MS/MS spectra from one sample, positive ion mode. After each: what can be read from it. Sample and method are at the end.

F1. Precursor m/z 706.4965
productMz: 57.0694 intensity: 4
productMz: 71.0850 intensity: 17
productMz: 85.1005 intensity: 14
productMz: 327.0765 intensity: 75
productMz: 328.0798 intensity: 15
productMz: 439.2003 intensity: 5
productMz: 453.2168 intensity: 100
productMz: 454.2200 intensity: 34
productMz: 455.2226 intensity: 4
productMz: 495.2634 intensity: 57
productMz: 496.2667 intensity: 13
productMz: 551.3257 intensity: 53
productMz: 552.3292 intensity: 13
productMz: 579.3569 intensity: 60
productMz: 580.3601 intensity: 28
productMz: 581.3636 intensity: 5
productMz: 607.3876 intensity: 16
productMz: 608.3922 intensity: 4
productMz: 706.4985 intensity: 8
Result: Small ions: 85.1005 C6H13+, 71.0850 C5H11+. RT = 11.1 min

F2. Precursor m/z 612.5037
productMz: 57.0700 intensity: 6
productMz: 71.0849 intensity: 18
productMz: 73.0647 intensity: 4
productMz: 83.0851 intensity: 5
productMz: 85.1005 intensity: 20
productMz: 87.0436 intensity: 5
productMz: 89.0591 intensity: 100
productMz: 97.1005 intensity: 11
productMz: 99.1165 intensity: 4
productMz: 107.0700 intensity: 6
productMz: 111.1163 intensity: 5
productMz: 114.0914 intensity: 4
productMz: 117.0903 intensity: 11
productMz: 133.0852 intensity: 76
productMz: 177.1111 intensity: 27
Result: [M+NH4]+ of C32H66O9; a weak lead is CCCCCCCCCCCCCCCCOCCOCCOCCOCCOCCOCCOCCOCCO or something close to it. Class: Organooxygen compounds. RT = 11.1 min.
Structure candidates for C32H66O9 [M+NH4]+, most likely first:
  69% CCCCCCCCCCCCCCCCOCCOCCOCCOCCOCCOCCOCCOCCO
  31% none of these
Fragment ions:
  57.0700 C4H9+
  71.0849 C5H11+
  73.0647 C4H9O+
  83.0851 C6H11+
  85.1005 C6H13+
  87.0436 C4H7O2+
  97.1005 C7H13+
  99.1165 C7H15+
  107.0700 C4H11O3+
  111.1163 C8H15+
  117.0903 C6H13O2+

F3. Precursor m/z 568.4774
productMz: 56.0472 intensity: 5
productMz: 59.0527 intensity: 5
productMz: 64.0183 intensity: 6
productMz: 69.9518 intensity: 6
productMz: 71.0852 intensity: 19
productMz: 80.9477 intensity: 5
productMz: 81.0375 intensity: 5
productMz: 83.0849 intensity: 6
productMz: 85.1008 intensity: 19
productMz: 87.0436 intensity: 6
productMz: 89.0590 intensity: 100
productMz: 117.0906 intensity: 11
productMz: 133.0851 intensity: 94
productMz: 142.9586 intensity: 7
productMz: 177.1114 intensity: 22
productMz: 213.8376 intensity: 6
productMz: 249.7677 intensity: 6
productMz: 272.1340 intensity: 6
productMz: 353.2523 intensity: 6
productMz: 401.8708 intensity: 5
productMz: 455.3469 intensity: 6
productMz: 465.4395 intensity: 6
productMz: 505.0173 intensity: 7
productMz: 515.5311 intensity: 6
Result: C30H66NO8+; most likely C30H62O8 as [M+NH4]+. No structure assigned. A better scan would help confirm this. RT = 11.2 min.
Structure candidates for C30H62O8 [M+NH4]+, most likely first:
  46% CCCCCCCCCCCCCCCCOCCOCCOCCOCCOCCOCCOCCO
  54% none of these
Fragment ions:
  71.0852 C5H11+
  83.0849 C6H11+
  85.1008 C6H13+
  87.0436 C4H7O2+
  117.0906 C6H13O2+
  353.2523 C17H37O7+

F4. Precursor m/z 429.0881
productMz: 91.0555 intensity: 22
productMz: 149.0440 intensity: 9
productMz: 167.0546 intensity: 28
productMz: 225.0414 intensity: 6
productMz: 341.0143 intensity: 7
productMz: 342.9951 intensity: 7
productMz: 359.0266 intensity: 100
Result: Reads as siloxane background ion. RT = 11.3 min

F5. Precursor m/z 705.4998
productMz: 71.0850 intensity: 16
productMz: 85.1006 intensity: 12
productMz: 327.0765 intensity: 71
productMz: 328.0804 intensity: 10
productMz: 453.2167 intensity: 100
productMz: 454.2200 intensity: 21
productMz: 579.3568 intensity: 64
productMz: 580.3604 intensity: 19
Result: Best ion formula, uncertain: C45H70O4P+. RT = 11.3 min.
Structure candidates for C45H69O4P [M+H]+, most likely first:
  9% tris(2-nonylphenyl) phosphate, CCCCCCCCCc1ccccc1OP(=O)(Oc1ccccc1CCCCCCCCC)Oc1ccccc1CCCCCCCCC
  7% tris[2-(7-methyloctyl)phenyl] phosphate, CC(C)CCCCCCc1ccccc1OP(=O)(Oc1ccccc1CCCCCCC(C)C)Oc1ccccc1CCCCCCC(C)C
  7% tris(4-nonylphenyl) phosphate, CCCCCCCCCc1ccc(OP(=O)(Oc2ccc(CCCCCCCCC)cc2)Oc2ccc(CCCCCCCCC)cc2)cc1
  4% CCCCCCC(C)(C)c1ccc(OP(=O)(Oc2ccc(C(C)(C)CCCCCC)cc2)Oc2ccc(C(C)(C)CCCCCC)cc2)cc1 (in silico)
  73% none of these
Fragment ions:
  71.0850 C5H11+
  85.1006 C6H13+
  327.0765 C18H16O4P+
  453.2167 C27H34O4P+
  579.3568 C36H52O4P+

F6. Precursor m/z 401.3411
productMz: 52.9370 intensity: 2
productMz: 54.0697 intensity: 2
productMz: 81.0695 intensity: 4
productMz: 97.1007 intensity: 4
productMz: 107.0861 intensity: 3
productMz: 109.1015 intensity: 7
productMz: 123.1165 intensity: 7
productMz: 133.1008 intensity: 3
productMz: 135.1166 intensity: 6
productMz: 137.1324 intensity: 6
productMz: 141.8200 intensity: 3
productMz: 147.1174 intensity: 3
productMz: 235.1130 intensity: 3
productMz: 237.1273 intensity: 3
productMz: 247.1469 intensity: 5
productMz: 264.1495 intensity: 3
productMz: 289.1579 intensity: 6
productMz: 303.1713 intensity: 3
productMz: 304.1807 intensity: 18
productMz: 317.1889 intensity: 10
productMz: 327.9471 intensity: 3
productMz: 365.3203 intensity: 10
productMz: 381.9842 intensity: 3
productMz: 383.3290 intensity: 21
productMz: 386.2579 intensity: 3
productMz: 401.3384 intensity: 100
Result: C27H45O2+; most likely C27H44O2 as [M+H]+. No structure assigned. RT = 11.4 min

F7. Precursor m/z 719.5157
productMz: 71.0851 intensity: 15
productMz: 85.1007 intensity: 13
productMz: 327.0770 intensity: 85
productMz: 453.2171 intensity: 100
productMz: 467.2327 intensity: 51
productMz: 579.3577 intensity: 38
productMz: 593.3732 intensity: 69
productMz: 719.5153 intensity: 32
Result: C46H72O4P+; most likely C46H71O4P as [M+H]+. No structure assigned. RT = 11.4 min.
Fragment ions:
  71.0851 C5H11+
  85.1007 C6H13+
  327.0770 C18H16O4P+
  453.2171 C27H34O4P+
  467.2327 C28H36O4P+
  579.3577 C36H52O4P+
  593.3732 C37H54O4P+
  719.5153 precursor

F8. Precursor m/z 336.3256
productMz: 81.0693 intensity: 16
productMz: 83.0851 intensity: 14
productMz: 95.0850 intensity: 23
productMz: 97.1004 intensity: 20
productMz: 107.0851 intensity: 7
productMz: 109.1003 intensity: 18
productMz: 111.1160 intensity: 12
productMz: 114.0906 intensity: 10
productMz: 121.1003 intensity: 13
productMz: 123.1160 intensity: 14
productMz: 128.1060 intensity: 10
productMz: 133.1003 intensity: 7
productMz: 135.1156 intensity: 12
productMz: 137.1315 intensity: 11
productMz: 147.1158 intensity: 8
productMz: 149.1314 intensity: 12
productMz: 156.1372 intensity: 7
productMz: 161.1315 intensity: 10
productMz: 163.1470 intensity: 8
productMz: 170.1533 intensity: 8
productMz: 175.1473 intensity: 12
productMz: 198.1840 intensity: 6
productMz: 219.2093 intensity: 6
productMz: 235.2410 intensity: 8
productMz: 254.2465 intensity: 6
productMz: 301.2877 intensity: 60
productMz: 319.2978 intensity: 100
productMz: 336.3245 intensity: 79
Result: Ion formula C22H42NO+; adduct and structure open. RT = 11.5 min.
Fragment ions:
  81.0693 C6H9+
  83.0851 C6H11+
  95.0850 C7H11+
  97.1004 C7H13+
  107.0851 C8H11+
  109.1003 C8H13+
  111.1160 C8H15+
  114.0906 C6H12NO+
  121.1003 C9H13+
  123.1160 C9H15+
  128.1060 C7H14NO+
  133.1003 C10H13+
  135.1156 C10H15+
  137.1315 C10H17+
  147.1158 C11H15+
  149.1314 C11H17+
  156.1372 C9H18NO+
  161.1315 C12H17+
  163.1470 C12H19+
  170.1533 C10H20NO+
  175.1473 C13H19+
  198.1840 C12H24NO+
  219.2093 C16H27+
  235.2410 C17H31+
  254.2465 C16H32NO+ (loss of C6H10)
  301.2877 C22H37+ (loss of H2O + NH3)
  319.2978 C22H39O+ (loss of NH3)
  336.3245 precursor

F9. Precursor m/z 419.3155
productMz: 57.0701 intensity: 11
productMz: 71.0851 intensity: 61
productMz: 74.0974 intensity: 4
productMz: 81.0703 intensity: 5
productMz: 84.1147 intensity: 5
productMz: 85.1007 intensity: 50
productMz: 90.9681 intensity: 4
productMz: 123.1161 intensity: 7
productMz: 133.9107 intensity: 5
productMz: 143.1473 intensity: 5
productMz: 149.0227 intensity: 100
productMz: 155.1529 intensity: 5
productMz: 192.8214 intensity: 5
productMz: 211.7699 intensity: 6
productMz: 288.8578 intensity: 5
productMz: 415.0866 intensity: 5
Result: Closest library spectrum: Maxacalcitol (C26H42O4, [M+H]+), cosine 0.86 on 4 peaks; too weak to name it. Ranked ion formulas (unconfirmed): C26H43O4+, score 0.87. Top candidate: [M+H]+ of C26H42O4. Under C26H43O4+: assigned ions: 149.0227 C8H5O3+, 123.1161 C9H15+, 85.1007 C6H13+, 81.0703 C6H9+, 71.0851 C5H11+, 57.0701 C4H9+. RT = 11.5 min

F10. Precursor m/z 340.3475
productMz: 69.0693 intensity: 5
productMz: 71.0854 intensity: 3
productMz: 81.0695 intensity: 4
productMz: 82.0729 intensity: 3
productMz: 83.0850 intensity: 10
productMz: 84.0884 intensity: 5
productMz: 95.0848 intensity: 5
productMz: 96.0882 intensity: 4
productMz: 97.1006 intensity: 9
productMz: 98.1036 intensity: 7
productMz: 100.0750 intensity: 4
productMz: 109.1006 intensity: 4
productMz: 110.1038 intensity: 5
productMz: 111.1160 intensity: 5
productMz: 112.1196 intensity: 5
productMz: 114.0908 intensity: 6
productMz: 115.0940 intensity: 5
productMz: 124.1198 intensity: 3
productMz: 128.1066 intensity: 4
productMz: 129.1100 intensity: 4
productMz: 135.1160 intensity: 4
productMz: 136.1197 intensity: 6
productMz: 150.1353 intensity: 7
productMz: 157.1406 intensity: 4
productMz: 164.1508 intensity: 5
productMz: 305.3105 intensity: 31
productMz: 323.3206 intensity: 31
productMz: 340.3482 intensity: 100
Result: Mass differences fit NH3 to 323.3206, H2O + NH3 to 305.3105. Small ions: 135.1160 C10H15+, 128.1066 C7H14NO+, 114.0908 C6H12NO+, 111.1160 C8H15+, 109.1006 C8H13+, 100.0750 C5H10NO+, 97.1006 C7H13+, 95.0848 C7H11+, 83.0850 C6H11+, 81.0695 C6H9+, 71.0854 C5H11+, 69.0693 C5H9+. RT = 11.5 min

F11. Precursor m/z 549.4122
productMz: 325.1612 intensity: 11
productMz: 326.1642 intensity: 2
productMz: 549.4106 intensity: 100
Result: Best ion formula, uncertain: C31H58NaO6+. RT = 11.7 min.
Fragment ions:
  325.1612 C15H26NaO6+
  549.4106 precursor

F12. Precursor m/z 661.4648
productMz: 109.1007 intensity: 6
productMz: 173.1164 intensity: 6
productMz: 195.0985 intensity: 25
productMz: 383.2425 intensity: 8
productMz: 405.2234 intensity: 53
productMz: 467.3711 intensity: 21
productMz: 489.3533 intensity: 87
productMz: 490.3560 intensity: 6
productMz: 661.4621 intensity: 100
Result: Best ion formula, uncertain: C37H66NaO8+. RT = 11.7 min.
Fragment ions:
  109.1007 C8H13+
  173.1164 C9H17O3+
  195.0985 C9H16NaO3+
  405.2234 C21H34NaO6+
  467.3711 C28H51O5+
  489.3533 C28H50NaO5+
  661.4621 precursor

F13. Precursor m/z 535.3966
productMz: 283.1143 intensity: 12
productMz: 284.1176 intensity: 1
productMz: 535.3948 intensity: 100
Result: Best ion formula, uncertain: C30H56NaO6+. RT = 11.7 min.
Fragment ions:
  283.1143 C12H20NaO6+
  535.3948 precursor

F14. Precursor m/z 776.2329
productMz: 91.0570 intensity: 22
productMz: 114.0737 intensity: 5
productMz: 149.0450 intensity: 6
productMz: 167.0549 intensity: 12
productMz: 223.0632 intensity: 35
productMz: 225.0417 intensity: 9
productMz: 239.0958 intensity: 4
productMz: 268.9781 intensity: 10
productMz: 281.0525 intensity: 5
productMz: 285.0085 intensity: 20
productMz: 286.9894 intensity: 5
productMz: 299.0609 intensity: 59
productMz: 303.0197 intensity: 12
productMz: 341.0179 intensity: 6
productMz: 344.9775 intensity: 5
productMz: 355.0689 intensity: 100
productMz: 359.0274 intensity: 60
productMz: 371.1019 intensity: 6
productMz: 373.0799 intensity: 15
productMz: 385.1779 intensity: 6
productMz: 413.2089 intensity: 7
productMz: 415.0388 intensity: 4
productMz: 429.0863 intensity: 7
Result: Reads as siloxane background ion. RT = 11.7 min

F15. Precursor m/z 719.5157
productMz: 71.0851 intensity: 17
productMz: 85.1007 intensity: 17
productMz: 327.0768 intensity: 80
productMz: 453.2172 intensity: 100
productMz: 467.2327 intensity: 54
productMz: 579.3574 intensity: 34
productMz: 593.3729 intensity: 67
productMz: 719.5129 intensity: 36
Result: C46H72O4P+; most likely C46H71O4P as [M+H]+. No structure assigned. RT = 11.8 min.
Fragment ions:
  71.0851 C5H11+
  85.1007 C6H13+
  327.0768 C18H16O4P+
  453.2172 C27H34O4P+
  467.2327 C28H36O4P+
  579.3574 C36H52O4P+
  593.3729 C37H54O4P+
  719.5129 precursor

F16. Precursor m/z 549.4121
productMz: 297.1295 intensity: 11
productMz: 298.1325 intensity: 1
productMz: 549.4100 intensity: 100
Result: Best ion formula, uncertain: C31H58NaO6+. A better scan would help confirm this. RT = 11.9 min.
Fragment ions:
  297.1295 C13H22NaO6+
  549.4100 precursor

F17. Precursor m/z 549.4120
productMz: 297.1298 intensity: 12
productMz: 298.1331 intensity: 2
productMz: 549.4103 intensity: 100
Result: Best ion formula, uncertain: C31H58NaO6+. A better scan would help confirm this. RT = 11.9 min.
Fragment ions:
  297.1298 C13H22NaO6+
  549.4103 precursor

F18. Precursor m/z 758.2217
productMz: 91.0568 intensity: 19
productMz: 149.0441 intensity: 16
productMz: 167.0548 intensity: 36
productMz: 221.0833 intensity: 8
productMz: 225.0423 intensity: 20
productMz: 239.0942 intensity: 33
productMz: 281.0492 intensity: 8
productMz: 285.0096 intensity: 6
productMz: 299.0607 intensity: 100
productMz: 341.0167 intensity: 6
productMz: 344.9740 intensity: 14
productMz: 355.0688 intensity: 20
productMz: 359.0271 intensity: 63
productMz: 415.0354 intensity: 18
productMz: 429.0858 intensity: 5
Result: Reads as siloxane background ion. RT = 11.9 min

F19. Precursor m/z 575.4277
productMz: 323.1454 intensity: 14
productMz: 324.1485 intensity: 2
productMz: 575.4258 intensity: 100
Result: Best ion formula, uncertain: C33H60NaO6+. Another ion of the same compound would help confirm this. RT = 12.0 min.
Fragment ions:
  323.1454 C15H24NaO6+
  575.4258 precursor

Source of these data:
Source given for the study: environmental samples
Instrument: LTQ Orbitrap Elite
Run details: method: LC-MS/MS positive mode, LTQ Orbitrap Elite; latitude and longitude as deposited: 32.87 N, 117.26 W; setting: surf zone; extract: PPL solid-phase extraction; material: seawater or river water
Study: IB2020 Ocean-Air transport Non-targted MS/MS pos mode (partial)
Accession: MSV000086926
